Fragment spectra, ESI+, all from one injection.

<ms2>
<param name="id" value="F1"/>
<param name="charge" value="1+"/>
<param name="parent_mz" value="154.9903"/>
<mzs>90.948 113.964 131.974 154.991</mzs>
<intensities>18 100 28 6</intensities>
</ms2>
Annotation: Reads as inorganic or metal-containing ion. Estimated probability 0.80. tR 9.9 min.

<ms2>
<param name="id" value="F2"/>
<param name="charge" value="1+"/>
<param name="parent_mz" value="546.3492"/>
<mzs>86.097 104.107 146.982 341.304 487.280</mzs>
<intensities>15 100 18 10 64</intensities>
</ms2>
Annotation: Fragments with one fitting formula: 104.107 C5H14NO+, 86.097 C5H12N+. Commonly read as 104.107 (choline), 86.097 (leucine or isoleucine immonium), though other structures fit. No formula scored well. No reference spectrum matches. tR 9.9 min.

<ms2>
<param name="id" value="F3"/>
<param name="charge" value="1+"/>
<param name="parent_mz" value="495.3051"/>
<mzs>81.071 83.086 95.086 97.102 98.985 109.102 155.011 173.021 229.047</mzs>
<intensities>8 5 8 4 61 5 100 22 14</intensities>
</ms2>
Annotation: Fragments with one fitting formula: 95.086 C7H11+, 81.071 C6H9+. No formula scored well. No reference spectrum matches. tR 9.9 min.

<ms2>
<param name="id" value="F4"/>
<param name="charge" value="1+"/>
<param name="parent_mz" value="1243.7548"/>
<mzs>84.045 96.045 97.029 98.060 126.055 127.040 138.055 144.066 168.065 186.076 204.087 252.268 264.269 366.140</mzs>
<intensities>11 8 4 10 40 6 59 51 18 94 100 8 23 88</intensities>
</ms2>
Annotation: Tentatively iGb4Cer t18:0/16:1, CCCCCCC=CCCCCCCCC(=O)NC(COC1OC(CO)C(OC2OC(CO)C(O)C(OC3OC(CO)C(O)C(OC4OC(CO)C(O)C(O)C4NC(C)=O)C3O)C2O)C(O)C1O)C(O)C(O)CCCCCCCCCCCCCC or a related isomer (C60H110N2O24, [M+H]+). Estimated probability 0.52. tR 10.0 min.
Peak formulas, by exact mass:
  366.140 C14H24NO10+
  264.269 C18H34N+
  204.087 C8H14NO5+
  186.076 C8H12NO4+
  168.065 C8H10NO3+
  144.066 C6H10NO3+
  138.055 C7H8NO2+
  127.040 C6H7O3+
  126.055 C6H8NO2+
  98.060 C5H8NO+
  97.029 C5H5O2+
  96.045 C5H6NO+
  84.045 C4H6NO+

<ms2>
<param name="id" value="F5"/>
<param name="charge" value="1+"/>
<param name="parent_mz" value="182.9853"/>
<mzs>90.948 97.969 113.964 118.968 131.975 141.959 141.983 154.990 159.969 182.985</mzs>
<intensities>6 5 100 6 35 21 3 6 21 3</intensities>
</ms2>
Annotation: Reads as inorganic or metal-containing ion. Estimated probability 0.80. tR 10.0 min.

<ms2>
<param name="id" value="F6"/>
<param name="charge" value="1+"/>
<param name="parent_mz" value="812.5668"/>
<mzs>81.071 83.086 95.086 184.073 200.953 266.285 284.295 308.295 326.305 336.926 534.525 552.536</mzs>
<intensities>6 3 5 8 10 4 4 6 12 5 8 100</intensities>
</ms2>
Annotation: Tentatively the lipid PI-Cer 35:0;O3 (C41H82NO12P, [M+H]+). Estimated probability 0.67. tR 10.1 min.
Peak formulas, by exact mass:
  552.536 C35H70NO3+
  534.525 C35H68NO2+
  326.305 C20H40NO2+
  308.295 C20H38NO+
  184.073 C5H15NO4P+
  95.086 C7H11+
  81.071 C6H9+

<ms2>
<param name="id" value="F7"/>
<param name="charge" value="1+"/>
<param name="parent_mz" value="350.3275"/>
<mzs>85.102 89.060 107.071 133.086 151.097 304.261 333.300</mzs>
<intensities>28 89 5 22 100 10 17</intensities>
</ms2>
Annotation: Tentatively 2-[2-(2-tridecoxyethoxy)ethoxy]ethanol, CCCCCCCCCCCCCOCCOCCOCCO or a related isomer (C19H40O4, [M+NH4]+). Likely class: Organooxygen compounds. Estimated probability 0.57. tR 10.2 min.
Peak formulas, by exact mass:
  333.300 C19H41O4+ (NH3 lost)
  151.097 C6H15O4+ (C13H29N lost)
  107.071 C4H11O3+
  85.102 C6H13+
Structure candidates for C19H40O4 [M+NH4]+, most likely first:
  0.57 2-[2-(2-tridecoxyethoxy)ethoxy]ethanol, CCCCCCCCCCCCCOCCOCCOCCO
  0.43 none of these

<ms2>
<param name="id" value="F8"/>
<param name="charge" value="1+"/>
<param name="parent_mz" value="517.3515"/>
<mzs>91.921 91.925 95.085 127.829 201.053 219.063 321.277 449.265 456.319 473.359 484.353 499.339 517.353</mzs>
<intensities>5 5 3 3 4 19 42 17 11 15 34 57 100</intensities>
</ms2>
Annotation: Ion C29H50NaO6+, likely [M+Na]+ of C29H50O6; structure open. Estimated probability 0.75. tR 10.2 min.
Peak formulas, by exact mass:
  517.353 precursor
  499.339 C29H48NaO5+ (H2O lost)
  321.277 C19H38NaO2+ (C10H12O4 lost)
  219.063 C10H12NaO4+
  201.053 C10H10NaO3+
  95.085 C7H11+

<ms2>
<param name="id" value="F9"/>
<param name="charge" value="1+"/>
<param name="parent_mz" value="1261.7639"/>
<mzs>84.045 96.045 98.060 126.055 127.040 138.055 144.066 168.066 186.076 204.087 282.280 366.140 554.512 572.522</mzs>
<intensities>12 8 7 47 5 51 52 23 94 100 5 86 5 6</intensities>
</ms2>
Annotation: Best ion formula, uncertain: C60H113N2O25+. This ion alone may not settle the call. Estimated probability 0.71. tR 10.2 min.
Peak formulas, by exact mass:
  366.140 C14H24NO10+
  282.280 C18H36NO+
  204.087 C8H14NO5+
  186.076 C8H12NO4+
  168.066 C8H10NO3+
  144.066 C6H10NO3+
  138.055 C7H8NO2+
  127.040 C6H7O3+
  126.055 C6H8NO2+
  98.060 C5H8NO+
  96.045 C5H6NO+
  84.045 C4H6NO+

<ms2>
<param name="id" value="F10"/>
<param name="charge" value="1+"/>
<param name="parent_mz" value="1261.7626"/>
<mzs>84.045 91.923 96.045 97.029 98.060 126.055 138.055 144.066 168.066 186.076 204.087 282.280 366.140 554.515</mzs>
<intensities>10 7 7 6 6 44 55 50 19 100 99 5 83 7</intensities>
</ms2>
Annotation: Best ion formula, uncertain: C60H113N2O25+. This ion alone may not settle the call. Estimated probability 0.75. tR 10.3 min.
Peak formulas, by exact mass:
  366.140 C14H24NO10+
  282.280 C18H36NO+
  204.087 C8H14NO5+
  186.076 C8H12NO4+
  168.066 C8H10NO3+
  144.066 C6H10NO3+
  138.055 C7H8NO2+
  126.055 C6H8NO2+
  98.060 C5H8NO+
  97.029 C5H5O2+
  96.045 C5H6NO+
  84.045 C4H6NO+

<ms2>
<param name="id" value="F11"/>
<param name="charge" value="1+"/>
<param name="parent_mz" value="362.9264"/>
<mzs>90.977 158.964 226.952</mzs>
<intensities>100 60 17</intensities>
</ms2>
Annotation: Probably not a sample metabolite as such: salt cluster ion, C5H5O10Na6+. Estimated probability 0.94. tR 10.3 min.

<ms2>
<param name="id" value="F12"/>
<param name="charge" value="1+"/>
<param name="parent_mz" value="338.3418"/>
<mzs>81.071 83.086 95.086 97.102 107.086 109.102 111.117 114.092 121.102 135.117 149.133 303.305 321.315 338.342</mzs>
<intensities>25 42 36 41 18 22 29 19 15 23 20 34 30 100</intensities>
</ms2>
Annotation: Ion C22H44NO+, likely [M+H]+ of C22H43NO; structure open. Likely class: Fatty Acyls. Estimated probability 0.96. tR 10.4 min.
Peak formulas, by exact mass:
  338.342 precursor
  321.315 C22H41O+ (NH3 lost)
  303.305 C22H39+ (H2O + NH3 lost)
  149.133 C11H17+ (C11H27NO lost)
  135.117 C10H15+
  121.102 C9H13+
  114.092 C6H12NO+
  111.117 C8H15+
  109.102 C8H13+
  107.086 C8H11+
  97.102 C7H13+
  95.086 C7H11+
  83.086 C6H11+
  81.071 C6H9+

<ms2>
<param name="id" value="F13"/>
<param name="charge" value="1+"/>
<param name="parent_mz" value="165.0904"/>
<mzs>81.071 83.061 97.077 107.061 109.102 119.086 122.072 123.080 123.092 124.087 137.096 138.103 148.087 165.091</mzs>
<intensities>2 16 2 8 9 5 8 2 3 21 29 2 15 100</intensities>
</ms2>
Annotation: [M+H]+ of C10H12O2; best candidate, uncertain: Duroquinone, CC1=C(C)C(=O)C(C)=C(C)C1=O. tR 10.5 min.

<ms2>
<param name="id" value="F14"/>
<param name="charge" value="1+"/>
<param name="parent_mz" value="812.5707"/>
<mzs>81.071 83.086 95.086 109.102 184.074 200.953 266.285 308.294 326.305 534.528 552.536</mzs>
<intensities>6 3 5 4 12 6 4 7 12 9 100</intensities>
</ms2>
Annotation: Fragments with one fitting formula: 95.086 C7H11+, 81.071 C6H9+. No formula scored well. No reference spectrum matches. tR 10.5 min.

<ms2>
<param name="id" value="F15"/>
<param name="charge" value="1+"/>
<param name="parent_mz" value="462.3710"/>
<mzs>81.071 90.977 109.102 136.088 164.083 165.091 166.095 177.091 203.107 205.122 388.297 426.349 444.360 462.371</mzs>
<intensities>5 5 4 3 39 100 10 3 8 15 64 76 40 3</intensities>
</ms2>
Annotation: Losses from the precursor: H2O to 444.360. Formula candidates: C25H53NO4P+, score 0.63; C27H48N3O3+, score 0.35. Top candidate: [M+H]+ of C25H52NO4P. Assuming C25H53NO4P+: fragments: 444.360 C25H51NO3P+, 388.297 C21H43NO3P+, 81.071 C6H9+. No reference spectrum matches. tR 10.5 min.

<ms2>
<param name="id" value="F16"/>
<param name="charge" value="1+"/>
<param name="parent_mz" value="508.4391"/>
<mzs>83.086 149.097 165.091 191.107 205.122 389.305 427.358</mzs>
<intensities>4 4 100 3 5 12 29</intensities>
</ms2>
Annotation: Ion C31H58NO4+, likely [M+NH4]+ of C31H54O4; structure open. Estimated probability 0.84. tR 10.5 min.
Peak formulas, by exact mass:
  427.358 C29H47O2+ (C2H11NO2 lost)
  205.122 C13H17O2+
  165.091 C10H13O2+
  149.097 C10H13O+

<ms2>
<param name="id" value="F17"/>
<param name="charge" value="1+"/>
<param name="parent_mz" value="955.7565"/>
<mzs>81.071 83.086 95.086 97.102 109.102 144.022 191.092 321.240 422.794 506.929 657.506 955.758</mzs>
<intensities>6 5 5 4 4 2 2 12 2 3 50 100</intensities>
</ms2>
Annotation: Best ion formula, uncertain: C57H104NaO9+. tR 10.5 min.
Peak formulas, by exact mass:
  955.758 precursor
  657.506 C39H70NaO6+
  321.240 C18H34NaO3+
  191.092 C8H15O5+
  109.102 C8H13+
  97.102 C7H13+
  95.086 C7H11+
  83.086 C6H11+
  81.071 C6H9+

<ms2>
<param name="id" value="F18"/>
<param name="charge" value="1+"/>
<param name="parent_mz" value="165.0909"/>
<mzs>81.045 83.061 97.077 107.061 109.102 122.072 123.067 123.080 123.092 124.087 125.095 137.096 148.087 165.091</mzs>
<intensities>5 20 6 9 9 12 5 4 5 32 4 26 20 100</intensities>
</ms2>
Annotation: Ion formula C10H13O2+; adduct and structure open. This scan alone may not settle the call. tR 10.6 min.

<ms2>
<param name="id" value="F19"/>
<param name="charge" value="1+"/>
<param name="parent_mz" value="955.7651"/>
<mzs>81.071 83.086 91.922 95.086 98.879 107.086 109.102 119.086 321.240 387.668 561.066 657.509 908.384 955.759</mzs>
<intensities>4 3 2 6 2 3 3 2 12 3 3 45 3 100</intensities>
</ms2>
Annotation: Fragments with one fitting formula: 119.086 C9H11+, 109.102 C8H13+, 107.086 C8H11+, 95.086 C7H11+, 83.086 C6H11+. No formula scored well. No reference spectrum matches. tR 10.6 min.

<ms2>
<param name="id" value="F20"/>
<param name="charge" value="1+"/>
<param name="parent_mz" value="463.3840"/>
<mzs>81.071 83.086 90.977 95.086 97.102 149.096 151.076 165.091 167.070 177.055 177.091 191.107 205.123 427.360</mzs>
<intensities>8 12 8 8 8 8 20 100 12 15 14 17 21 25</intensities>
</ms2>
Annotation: Fragments with one fitting formula: 149.096 C10H13O+, 97.102 C7H13+, 95.086 C7H11+, 83.086 C6H11+, 81.071 C6H9+. No formula scored well. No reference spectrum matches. tR 10.6 min.

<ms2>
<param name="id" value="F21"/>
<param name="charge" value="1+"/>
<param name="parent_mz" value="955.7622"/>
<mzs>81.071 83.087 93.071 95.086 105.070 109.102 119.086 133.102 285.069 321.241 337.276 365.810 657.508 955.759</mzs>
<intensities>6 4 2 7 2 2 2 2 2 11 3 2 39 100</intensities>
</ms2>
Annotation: Best ion formula, uncertain: C57H104NaO9+. tR 10.6 min.
Peak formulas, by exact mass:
  955.759 precursor
  321.241 C18H34NaO3+
  133.102 C10H13+
  119.086 C9H11+
  109.102 C8H13+
  105.070 C8H9+
  95.086 C7H11+
  93.071 C7H9+
  83.087 C6H11+
  81.071 C6H9+

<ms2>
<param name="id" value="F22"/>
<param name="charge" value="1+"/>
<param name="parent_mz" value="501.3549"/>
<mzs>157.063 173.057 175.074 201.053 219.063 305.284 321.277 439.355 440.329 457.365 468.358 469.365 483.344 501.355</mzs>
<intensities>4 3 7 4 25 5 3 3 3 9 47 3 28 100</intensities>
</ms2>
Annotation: Ion C29H50NaO5+, likely [M+Na]+ of C29H50O5; structure open. tR 10.6 min.

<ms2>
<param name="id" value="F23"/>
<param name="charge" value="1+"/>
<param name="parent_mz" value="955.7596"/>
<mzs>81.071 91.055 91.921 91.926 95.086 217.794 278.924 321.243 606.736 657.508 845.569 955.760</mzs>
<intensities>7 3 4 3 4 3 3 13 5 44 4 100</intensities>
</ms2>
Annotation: Best ion formula, uncertain: C57H104NaO9+. tR 10.6 min.
Peak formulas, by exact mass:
  955.760 precursor
  321.243 C20H33O3+
  95.086 C7H11+
  91.055 C7H7+
  81.071 C6H9+

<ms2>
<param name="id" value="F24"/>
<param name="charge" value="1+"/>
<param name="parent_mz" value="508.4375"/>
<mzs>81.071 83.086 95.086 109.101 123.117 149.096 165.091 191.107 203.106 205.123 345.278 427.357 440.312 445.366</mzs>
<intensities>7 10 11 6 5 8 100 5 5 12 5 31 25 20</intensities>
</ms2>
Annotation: Ion C31H58NO4+, likely [M+NH4]+ of C31H54O4; structure open. Likely class: Prenol lipids. Estimated probability 0.84. tR 10.7 min.
Peak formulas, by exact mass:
  427.357 C29H47O2+ (C2H11NO2 lost)
  205.123 C13H17O2+
  203.106 C13H15O2+
  191.107 C12H15O2+
  165.091 C10H13O2+
  149.096 C10H13O+
  123.117 C9H15+
  109.101 C8H13+
  95.086 C7H11+
  83.086 C6H11+
  81.071 C6H9+

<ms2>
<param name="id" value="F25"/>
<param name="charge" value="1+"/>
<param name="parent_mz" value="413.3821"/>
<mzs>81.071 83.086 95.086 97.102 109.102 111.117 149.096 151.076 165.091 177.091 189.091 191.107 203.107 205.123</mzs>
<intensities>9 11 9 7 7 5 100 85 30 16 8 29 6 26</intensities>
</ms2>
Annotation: Fragments with one fitting formula: 149.096 C10H13O+, 111.117 C8H15+, 109.102 C8H13+, 97.102 C7H13+, 95.086 C7H11+, 83.086 C6H11+, 81.071 C6H9+. No formula scored well. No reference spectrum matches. tR 10.7 min.

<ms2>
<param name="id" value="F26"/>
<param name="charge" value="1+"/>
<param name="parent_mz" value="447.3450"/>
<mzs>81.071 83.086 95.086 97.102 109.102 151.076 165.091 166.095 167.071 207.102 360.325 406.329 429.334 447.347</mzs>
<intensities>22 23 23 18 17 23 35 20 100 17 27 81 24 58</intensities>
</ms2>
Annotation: Formula candidates: C23H47N2O6+, score 0.66. Top candidate: [M+H]+ of C23H46N2O6. Assuming C23H47N2O6+: peaks explained: 429.334 C23H45N2O5+, 207.102 C12H15O3+, 167.071 C9H11O3+, 165.091 C10H13O2+, 151.076 C9H11O2+, 109.102 C8H13+, 97.102 C7H13+, 95.086 C7H11+, 83.086 C6H11+, 81.071 C6H9+. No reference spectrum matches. tR 10.7 min.

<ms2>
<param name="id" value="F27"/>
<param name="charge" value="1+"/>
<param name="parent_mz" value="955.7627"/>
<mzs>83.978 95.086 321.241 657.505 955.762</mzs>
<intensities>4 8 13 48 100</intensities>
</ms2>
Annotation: Best ion formula, uncertain: C57H104NaO9+. tR 10.7 min.

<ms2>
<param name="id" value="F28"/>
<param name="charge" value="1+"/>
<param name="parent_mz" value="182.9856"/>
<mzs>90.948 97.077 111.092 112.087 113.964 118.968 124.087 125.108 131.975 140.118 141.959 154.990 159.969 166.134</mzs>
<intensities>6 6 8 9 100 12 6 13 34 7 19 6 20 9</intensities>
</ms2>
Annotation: No formula scored well. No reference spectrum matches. tR 10.8 min.

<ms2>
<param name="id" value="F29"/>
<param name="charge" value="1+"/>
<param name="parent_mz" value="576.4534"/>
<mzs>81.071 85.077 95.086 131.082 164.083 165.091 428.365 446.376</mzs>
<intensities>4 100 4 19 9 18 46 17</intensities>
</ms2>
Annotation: Fragments with one fitting formula: 131.082 C5H11N2O2+, 85.077 C4H9N2+. No formula scored well. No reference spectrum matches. tR 10.9 min.

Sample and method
Organism or sample type: Mus musculus
Mass spectrometer: Q Exactive
Sample: method: C18 reverse phase, positive ESI, Q Exactive; health: healthy; extract: methanol-water (4:1); material: feces; treatment: iron-deficient diet; time: day 75
Project: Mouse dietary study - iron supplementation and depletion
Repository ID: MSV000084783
